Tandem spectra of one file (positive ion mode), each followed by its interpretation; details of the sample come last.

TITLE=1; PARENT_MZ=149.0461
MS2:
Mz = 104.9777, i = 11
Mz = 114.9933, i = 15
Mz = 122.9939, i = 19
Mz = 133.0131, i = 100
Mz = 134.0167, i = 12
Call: Tentative composition C6H13S2+. A better scan would help confirm this. RT 3.1 min.

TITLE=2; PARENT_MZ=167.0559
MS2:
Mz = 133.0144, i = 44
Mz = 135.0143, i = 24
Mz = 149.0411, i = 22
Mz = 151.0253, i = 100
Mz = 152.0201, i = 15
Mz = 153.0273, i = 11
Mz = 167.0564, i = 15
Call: Tentative composition C5H11O6+. A better scan would help confirm this. Much of the strong signal is not assigned to this ion. RT 3.1 min.

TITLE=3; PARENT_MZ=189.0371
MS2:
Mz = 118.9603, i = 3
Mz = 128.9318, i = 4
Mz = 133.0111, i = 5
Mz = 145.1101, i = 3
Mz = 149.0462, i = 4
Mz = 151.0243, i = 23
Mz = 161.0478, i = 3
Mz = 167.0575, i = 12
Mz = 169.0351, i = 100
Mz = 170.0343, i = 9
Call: Tentative composition C5H10NaO6+. This ion alone may not settle the call. Much of the strong signal is not assigned to this ion. RT 3.1 min.

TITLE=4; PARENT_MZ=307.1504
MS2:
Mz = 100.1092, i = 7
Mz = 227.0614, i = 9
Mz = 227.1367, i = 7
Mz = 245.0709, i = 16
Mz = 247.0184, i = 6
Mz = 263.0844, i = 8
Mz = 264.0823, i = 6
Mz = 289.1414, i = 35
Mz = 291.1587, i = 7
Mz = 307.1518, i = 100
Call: Tentative composition C15H24NaO5+. A better scan would help confirm this. RT 3.4 min.

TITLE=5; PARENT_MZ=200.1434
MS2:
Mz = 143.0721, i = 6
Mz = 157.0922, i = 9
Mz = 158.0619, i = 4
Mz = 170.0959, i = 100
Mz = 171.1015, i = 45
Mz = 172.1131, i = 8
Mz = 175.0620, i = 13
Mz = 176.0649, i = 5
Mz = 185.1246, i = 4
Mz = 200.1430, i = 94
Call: Tentative composition C14H18N+. The call may need more than this one scan. (p = 0.84). RT 3.4 min.
Annotated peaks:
  170.0959 C12H12N+
  172.1131 C12H14N+
  200.1430 precursor

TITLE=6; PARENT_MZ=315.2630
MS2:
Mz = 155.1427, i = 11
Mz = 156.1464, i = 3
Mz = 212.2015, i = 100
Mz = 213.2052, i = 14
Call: Tentatively 2-[3-(decanoylamino)propyl-dimethylazaniumyl]acetate, CCCCCCCCCC(=O)NCCC[N+](C)(C)CC(=O)[O-] (C17H34N2O3, [M+H]+). (p = 0.54). RT 4.2 min.
Annotated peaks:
  155.1427 C10H19O+
  212.2015 C13H26NO+
Possible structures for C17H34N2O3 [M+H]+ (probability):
  2-[3-(decanoylamino)propyl-dimethylazaniumyl]acetate, CCCCCCCCCC(=O)NCCC[N+](C)(C)CC(=O)[O-] 0.54
  none of these 0.46

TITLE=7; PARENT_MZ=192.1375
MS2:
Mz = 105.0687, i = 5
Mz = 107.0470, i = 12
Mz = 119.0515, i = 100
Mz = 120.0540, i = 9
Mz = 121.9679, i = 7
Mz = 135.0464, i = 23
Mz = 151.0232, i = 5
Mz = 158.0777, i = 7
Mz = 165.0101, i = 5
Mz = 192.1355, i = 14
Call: Tentative composition C12H18NO+. A better scan would help confirm this. Much of the strong signal is not assigned to this ion. RT 4.4 min.

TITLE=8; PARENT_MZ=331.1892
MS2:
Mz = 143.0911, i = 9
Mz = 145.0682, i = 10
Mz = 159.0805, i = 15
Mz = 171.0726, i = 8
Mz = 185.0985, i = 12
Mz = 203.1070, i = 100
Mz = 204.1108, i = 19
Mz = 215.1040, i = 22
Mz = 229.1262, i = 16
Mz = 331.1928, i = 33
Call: Ion C20H27O4+, likely [M+H]+ of C20H26O4; structure open. A better scan would help confirm this. (p = 0.76). RT 4.6 min.
Annotated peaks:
  159.0805 C11H11O+
  203.1070 C13H15O2+
  331.1928 precursor

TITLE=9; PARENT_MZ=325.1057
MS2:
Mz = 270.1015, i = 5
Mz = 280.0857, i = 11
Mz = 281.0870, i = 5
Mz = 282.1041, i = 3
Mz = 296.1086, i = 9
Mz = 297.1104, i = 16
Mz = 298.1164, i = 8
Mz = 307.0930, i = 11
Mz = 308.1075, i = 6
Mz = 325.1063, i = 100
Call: Tentative composition C19H17O5+. A better scan would help confirm this. RT 4.7 min.

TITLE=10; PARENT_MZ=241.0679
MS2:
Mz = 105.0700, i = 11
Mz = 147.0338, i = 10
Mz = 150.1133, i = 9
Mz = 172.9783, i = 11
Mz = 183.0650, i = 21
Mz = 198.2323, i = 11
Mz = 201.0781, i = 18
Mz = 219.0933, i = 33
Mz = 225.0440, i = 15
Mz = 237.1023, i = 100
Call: Unknown. RT 4.8 min.

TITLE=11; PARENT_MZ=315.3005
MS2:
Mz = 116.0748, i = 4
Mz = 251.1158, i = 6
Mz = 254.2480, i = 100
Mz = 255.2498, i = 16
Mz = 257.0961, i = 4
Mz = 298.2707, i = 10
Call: Candidate ion formulas, none certain: C18H39N2O2+ (23% of fragment height). RT 5.3 min.

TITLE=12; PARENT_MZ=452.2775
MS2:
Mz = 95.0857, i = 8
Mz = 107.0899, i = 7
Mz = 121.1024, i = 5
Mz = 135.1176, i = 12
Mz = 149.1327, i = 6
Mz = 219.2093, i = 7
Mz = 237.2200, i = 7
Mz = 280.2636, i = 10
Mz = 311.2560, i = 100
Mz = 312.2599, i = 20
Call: The ion is C21H43NO7P+. A better scan would help confirm this. RT 5.5 min.

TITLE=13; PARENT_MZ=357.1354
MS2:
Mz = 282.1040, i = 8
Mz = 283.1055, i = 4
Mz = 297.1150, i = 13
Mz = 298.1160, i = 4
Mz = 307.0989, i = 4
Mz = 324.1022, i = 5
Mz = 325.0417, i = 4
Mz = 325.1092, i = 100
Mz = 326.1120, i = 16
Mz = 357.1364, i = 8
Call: Losses from the precursor: CH4O to 325.1092, C2H4O2 to 297.1150. RT 5.6 min.

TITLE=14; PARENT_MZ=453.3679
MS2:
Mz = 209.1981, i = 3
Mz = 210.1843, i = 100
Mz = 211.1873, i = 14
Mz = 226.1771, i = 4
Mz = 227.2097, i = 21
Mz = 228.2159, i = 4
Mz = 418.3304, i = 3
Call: Tentative composition C26H49N2O4+. A better scan would help confirm this. RT 5.7 min.

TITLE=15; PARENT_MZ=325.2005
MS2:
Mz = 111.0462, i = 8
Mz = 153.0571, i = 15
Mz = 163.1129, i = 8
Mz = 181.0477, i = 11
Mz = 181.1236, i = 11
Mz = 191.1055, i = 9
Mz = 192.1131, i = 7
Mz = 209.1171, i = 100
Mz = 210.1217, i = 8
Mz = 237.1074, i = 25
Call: Ion C18H29O5+, likely [M+H]+ of C18H28O5; structure open. A better scan would help confirm this. (p = 0.86). RT 5.8 min.
Annotated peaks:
  209.1171 C12H17O3+

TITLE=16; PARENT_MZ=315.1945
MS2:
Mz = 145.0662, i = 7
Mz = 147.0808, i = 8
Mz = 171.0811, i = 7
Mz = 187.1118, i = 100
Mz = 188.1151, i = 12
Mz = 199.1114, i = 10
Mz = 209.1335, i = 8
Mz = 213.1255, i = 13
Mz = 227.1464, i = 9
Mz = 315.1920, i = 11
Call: Tentative composition C20H27O3+. A better scan would help confirm this. (p = 0.73). RT 5.8 min.
Annotated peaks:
  147.0808 C10H11O+
  171.0811 C12H11O+
  187.1118 C13H15O+
  199.1114 C14H15O+
  209.1335 C16H17+
  315.1920 precursor

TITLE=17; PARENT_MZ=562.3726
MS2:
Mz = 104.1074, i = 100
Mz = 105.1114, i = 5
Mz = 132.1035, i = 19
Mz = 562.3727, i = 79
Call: Likely LDGCC 22:6, CCC=CCC=CCC=CCC=CCC=CCC=CCCC(=O)OCC(O)COC(OCC[N+](C)(C)C)C(=O)[O-] or a close isomer (C32H51NO7, [M+H]+). A better scan would help confirm this. (p = 0.71). RT 6.0 min.
Annotated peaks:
  104.1074 C5H14NO+
  562.3727 precursor
Possible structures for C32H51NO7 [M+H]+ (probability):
  LDGCC 22:6, CCC=CCC=CCC=CCC=CCC=CCC=CCCC(=O)OCC(O)COC(OCC[N+](C)(C)C)C(=O)[O-] 0.71
  none of these 0.29

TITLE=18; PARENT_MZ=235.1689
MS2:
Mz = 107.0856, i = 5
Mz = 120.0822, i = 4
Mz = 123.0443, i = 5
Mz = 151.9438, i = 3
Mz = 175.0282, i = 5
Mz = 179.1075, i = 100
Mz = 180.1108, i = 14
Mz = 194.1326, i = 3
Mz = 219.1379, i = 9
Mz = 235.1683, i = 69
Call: Tentatively 3,5-Ditert-butyl-4-hydroxybenzaldehyde, CC(C)(C)c1cc(C=O)cc(C(C)(C)C)c1O (C15H22O2, [M+H]+). A better scan would help confirm this. (p = 0.68). RT 6.0 min.
Annotated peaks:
  107.0856 C8H11+
  123.0443 C7H7O2+
  179.1075 C11H15O2+
  219.1379 C14H19O2+
  235.1683 precursor
Possible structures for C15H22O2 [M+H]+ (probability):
  3,5-Ditert-butyl-4-hydroxybenzaldehyde, CC(C)(C)c1cc(C=O)cc(C(C)(C)C)c1O 0.68
  3,5-Di-tert-butylsalicylaldehyde, CC(C)(C)c1cc(C=O)c(O)c(C(C)(C)C)c1 0.17
  none of these 0.15

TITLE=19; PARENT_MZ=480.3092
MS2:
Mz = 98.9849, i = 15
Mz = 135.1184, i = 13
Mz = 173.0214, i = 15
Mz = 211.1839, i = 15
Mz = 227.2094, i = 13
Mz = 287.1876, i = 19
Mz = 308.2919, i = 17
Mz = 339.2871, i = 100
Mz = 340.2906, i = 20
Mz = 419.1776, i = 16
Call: The ion is C23H47NO7P+. RT 6.1 min.

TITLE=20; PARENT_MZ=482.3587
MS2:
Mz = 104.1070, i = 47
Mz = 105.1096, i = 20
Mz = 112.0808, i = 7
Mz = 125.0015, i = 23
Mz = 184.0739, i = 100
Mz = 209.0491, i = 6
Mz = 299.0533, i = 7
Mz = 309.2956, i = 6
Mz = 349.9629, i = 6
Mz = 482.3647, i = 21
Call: Likely the lipid LPC O-16:0 (C24H52NO6P, [M+H]+). A better scan would help confirm this. (p = 0.75). RT 6.2 min.
Annotated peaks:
  104.1070 C5H14NO+
  184.0739 C5H15NO4P+
  482.3647 precursor

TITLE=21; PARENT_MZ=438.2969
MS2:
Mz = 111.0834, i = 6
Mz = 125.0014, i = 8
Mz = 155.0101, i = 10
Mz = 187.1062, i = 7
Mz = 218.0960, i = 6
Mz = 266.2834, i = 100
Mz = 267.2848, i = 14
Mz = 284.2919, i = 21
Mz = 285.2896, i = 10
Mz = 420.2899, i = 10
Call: Tentative composition C21H45NO6P+. A better scan would help confirm this. (p = 0.72). RT 6.2 min.
Annotated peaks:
  155.0101 C3H8O5P+
  266.2834 C18H36N+

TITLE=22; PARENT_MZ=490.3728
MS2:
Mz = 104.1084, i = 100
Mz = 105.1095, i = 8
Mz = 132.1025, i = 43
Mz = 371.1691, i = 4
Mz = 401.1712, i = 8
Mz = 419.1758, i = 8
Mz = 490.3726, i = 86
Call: Tentative composition C26H52NO7+. A better scan would help confirm this. RT 6.2 min.

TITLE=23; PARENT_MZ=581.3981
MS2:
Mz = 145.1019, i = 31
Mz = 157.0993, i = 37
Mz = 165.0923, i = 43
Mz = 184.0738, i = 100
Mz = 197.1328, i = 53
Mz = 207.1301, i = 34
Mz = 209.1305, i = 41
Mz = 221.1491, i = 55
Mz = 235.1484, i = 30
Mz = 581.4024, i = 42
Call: Small ions: 145.1019 C11H13+. RT 6.5 min.

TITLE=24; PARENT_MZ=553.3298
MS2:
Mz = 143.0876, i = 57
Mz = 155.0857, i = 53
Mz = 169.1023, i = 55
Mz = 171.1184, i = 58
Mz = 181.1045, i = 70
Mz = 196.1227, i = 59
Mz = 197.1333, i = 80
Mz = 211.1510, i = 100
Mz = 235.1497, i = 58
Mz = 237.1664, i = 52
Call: Small ions: 155.0857 C12H11+. RT 7.0 min.

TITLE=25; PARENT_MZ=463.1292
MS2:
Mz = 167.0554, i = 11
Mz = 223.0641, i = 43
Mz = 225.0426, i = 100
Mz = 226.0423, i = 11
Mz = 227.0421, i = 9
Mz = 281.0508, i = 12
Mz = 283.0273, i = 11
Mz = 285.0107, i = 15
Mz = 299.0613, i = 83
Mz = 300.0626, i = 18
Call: No annotation. RT 7.1 min.

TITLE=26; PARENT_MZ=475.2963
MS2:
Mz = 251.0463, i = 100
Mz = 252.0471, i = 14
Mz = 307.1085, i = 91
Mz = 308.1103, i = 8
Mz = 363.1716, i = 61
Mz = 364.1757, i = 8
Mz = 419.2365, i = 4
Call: Ion C28H44O4P+, likely [M+H]+ of C28H43O4P; structure open. Class: Organic phosphoric acids and derivatives. (p = 0.89). RT 7.1 min.
Annotated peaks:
  251.0463 C12H12O4P+
  307.1085 C16H20O4P+
  363.1716 C20H28O4P+
  419.2365 C24H36O4P+
Possible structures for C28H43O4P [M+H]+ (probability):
  bis(2,4-ditert-butylphenyl) hydrogen phosphate, CC(C)(C)c1ccc(OP(=O)(O)Oc2ccc(C(C)(C)C)cc2C(C)(C)C)c(C(C)(C)C)c1 0.30
  bis(2,6-ditert-butylphenyl) hydrogen phosphate, CC(C)(C)c1cccc(C(C)(C)C)c1OP(=O)(O)Oc1c(C(C)(C)C)cccc1C(C)(C)C 0.07
  CC(C)(C)CC(C)(C)c1ccc(OP(=O)(O)Oc2ccc(C(C)(C)CC(C)(C)C)cc2)cc1 0.04
  bis(3,5-ditert-butylphenyl) hydrogen phosphate, CC(C)(C)c1cc(OP(=O)(O)Oc2cc(C(C)(C)C)cc(C(C)(C)C)c2)cc(C(C)(C)C)c1 0.03
  none of these 0.56

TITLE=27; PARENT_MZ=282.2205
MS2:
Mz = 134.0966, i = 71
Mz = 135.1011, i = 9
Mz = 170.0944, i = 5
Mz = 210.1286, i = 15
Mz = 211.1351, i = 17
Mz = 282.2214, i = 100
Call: Tentatively N-phenyl-4-(2,4,4-trimethylpentan-2-yl)aniline, CC(C)(C)CC(C)(C)c1ccc(Nc2ccccc2)cc1 (C20H27N, [M+H]+). Class: Benzene and substituted derivatives. (p = 0.56). RT 7.6 min.
Annotated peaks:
  134.0966 C9H12N+
  210.1286 C15H16N+
  211.1351 C15H17N+•
  282.2214 precursor
Possible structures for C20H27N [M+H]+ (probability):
  N-phenyl-4-(2,4,4-trimethylpentan-2-yl)aniline, CC(C)(C)CC(C)(C)c1ccc(Nc2ccccc2)cc1 0.56
  DBDPA, CC(C)(C)c1ccc(Nc2ccc(C(C)(C)C)cc2)cc1 0.10
  4-(2-methylheptan-2-yl)-N-phenylaniline, CCCCCC(C)(C)c1ccc(Nc2ccccc2)cc1 0.06
  none of these 0.28

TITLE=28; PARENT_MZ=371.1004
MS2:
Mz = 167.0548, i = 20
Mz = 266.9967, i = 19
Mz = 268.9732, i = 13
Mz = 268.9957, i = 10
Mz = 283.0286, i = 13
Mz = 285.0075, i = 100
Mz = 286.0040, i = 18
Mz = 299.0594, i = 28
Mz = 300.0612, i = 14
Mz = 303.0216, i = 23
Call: Reads as siloxane background ion. (p = 0.95). RT 7.7 min.

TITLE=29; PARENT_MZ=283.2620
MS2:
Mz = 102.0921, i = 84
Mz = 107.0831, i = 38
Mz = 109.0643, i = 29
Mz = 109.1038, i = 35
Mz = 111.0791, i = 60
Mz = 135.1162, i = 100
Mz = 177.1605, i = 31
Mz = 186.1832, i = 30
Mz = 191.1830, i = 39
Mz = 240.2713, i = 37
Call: Tentative composition C18H35O2+. A better scan would help confirm this. Much of the strong signal is not assigned to this ion. RT 7.8 min.

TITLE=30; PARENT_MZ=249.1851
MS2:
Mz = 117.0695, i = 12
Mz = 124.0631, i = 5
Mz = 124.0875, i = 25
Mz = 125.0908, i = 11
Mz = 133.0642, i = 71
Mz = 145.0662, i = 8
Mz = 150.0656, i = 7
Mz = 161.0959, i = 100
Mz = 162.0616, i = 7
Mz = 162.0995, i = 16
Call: Tentative composition C16H25O2+. The call may need more than this one scan. (p = 0.81). RT 8.0 min.
Annotated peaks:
  117.0695 C9H9+
  133.0642 C9H9O+
  161.0959 C11H13O+

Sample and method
Study organism: Coral
MS platform: Q Exactive
Study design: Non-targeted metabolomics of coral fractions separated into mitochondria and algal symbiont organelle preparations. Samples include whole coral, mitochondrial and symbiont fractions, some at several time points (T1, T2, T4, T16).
Title: Coral Organelles
